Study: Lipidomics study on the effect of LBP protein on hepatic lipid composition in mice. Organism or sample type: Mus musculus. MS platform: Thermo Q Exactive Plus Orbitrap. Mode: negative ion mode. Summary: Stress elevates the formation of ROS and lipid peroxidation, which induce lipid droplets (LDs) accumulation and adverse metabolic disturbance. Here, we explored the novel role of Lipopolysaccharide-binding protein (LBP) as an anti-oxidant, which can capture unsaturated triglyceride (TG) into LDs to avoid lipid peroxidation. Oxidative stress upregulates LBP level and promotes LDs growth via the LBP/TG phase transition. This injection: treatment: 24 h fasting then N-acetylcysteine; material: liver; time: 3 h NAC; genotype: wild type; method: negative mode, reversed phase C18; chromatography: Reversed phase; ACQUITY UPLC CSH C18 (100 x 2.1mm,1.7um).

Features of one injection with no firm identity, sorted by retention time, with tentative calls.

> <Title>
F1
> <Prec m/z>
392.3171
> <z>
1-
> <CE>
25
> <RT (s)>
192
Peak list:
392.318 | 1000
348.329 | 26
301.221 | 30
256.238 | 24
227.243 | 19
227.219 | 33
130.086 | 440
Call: Likely the lipid FA 18:2 amide of leucine (C24H43NO3, [M-H]-). This scan alone may not settle the call. Confidence 0.73.
Peak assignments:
  130.086 C6H12NO2-
  392.318 C24H42NO3- precursor

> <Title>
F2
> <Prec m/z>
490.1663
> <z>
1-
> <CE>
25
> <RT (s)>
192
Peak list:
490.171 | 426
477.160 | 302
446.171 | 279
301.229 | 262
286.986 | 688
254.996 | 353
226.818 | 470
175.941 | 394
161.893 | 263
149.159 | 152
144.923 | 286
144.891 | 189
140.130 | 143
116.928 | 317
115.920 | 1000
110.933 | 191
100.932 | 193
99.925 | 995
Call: Reads as iron adduct ion (FeC16H38N2O9S-). Confidence 0.64.

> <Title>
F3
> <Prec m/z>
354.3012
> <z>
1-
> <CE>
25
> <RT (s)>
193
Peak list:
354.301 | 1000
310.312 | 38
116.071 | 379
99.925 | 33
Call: Tentatively N-Palmitoyl valine, CCCCCCCCCCCCCCCC(=O)NC(C(=O)O)C(C)C or a related isomer (C21H41NO3, [M-H]-). Likely class: Carboxylic acids and derivatives. Confidence 0.57.
Structure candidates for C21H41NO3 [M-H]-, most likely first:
  N-Palmitoyl valine, CCCCCCCCCCCCCCCC(=O)NC(C(=O)O)C(C)C: 0.57
  2-(hexadecanoylamino)pentanoic acid, CCCCCCCCCCCCCCCC(=O)NC(CCC)C(=O)O: 0.06
  other: 0.37
Peak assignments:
  116.071 C5H10NO2-
  310.312 C20H40NO- (CO2 lost)
  354.301 C21H40NO3- precursor

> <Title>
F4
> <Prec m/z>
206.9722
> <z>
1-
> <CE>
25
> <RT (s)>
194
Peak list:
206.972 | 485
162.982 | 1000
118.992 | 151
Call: Likely inorganic or metal-containing ion. This scan alone may not settle the call. Confidence 0.78.

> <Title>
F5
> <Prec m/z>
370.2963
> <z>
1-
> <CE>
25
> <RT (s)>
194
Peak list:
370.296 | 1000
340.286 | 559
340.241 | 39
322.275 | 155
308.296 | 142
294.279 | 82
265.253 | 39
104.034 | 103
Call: Likely Ser-C18:0, CCCCCCCCCCCCCCCCCC(=O)NC(CO)C(=O)O or a close isomer (C21H41NO4, [M-H]-). Likely class: Carboxylic acids and derivatives. Confidence 0.79.
Structure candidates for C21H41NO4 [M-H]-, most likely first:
  Ser-C18:0, CCCCCCCCCCCCCCCCCC(=O)NC(CO)C(=O)O: 0.79
  other: 0.21
Peak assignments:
  265.253 C18H33O-
  294.279 C19H36NO- (C2H4O3 lost)
  308.296 C20H38NO- (CH2O3 lost)
  322.275 C20H36NO2- (CH4O2 lost)
  340.286 C20H38NO3- (CH2O lost)
  370.296 C21H40NO4- precursor

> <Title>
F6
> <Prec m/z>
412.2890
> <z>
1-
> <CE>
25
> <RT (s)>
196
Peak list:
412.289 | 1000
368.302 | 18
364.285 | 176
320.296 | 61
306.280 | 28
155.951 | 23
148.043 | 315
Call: Likely the lipid FA 18:1 amide of methionine (C23H43NO3S, [M-H]-). This scan alone may not settle the call. Confidence 0.73.
Peak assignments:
  148.043 C5H10NO2S-
  306.280 C20H36NO-
  320.296 C21H38NO- (C2H4O2S lost)
  364.285 C22H38NO3- (CH4S lost)
  412.289 C23H42NO3S- precursor

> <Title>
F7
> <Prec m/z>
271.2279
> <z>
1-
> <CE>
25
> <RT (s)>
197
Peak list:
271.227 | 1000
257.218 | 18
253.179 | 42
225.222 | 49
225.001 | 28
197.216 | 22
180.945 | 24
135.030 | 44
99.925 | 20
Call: The ion is C16H31O3-.

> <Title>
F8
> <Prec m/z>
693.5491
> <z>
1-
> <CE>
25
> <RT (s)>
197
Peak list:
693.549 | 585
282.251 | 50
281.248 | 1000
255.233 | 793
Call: Ranked ion formulas (unconfirmed): C44H74N2O2P-, score 0.16. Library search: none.

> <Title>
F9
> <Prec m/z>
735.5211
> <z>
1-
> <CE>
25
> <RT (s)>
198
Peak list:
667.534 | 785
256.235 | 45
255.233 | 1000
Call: Best ion formula, uncertain: C46H71O7-. Another ion of the same compound would help confirm this. Confidence 0.56.
Peak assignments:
  255.233 C16H31O2-

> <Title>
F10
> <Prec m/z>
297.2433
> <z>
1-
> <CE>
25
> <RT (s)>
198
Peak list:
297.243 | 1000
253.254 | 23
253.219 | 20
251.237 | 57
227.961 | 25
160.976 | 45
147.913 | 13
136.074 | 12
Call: The ion is C18H33O3-.

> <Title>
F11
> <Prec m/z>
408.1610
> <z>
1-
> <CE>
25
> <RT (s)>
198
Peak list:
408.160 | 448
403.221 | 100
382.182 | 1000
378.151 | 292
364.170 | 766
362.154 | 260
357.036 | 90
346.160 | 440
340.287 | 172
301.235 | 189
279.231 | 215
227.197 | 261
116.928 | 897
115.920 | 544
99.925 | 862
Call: Reads as iron adduct ion (FeC17H35NO4Cl-). Confidence 0.56.

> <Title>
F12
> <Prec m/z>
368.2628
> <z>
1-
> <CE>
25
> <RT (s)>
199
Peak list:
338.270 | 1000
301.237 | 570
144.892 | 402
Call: Best ion formula, uncertain: C21H38NO2S-. Another ion of the same compound would help confirm this. Much of the strong signal is not assigned to this ion.

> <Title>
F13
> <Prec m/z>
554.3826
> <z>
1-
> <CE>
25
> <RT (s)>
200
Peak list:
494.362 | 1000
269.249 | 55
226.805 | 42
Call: A weak lead: LPC O-18:0, C26H56NO6P, [M+HCOO]-. Confidence 0.60.
Peak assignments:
  269.249 C17H33O2-
  494.362 C25H53NO6P- (C2H4O2 lost)

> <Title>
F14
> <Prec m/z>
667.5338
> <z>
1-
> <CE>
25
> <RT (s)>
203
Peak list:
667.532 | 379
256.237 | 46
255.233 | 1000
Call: Ranked ion formulas (unconfirmed): C42H72N2O2P-, score 0.11. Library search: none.

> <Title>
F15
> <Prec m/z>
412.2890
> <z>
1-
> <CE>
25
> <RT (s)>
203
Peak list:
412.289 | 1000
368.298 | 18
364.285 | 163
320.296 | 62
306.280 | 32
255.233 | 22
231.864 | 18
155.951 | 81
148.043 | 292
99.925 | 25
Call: A weak lead: FA 18:1 amide of methionine, C23H43NO3S, [M-H]-. Confidence 0.61.
Peak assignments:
  148.043 C5H10NO2S-
  255.233 C16H31O2-
  306.280 C20H36NO-
  320.296 C21H38NO- (C2H4O2S lost)
  364.285 C22H38NO3- (CH4S lost)
  368.298 C22H42NOS- (CO2 lost)
  412.289 C23H42NO3S- precursor

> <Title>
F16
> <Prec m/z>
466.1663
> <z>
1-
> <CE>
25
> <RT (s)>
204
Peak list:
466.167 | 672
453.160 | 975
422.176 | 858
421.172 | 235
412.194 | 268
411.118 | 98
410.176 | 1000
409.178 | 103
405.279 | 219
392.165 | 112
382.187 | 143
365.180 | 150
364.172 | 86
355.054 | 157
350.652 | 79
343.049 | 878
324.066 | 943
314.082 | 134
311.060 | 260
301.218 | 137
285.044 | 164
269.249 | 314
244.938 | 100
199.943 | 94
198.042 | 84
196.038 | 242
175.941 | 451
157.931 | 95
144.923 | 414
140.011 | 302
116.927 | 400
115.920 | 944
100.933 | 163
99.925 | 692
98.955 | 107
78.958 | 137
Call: Precursor loses CO2 to 422.176, C2H2O3 to 392.165. No formula scored well. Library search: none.
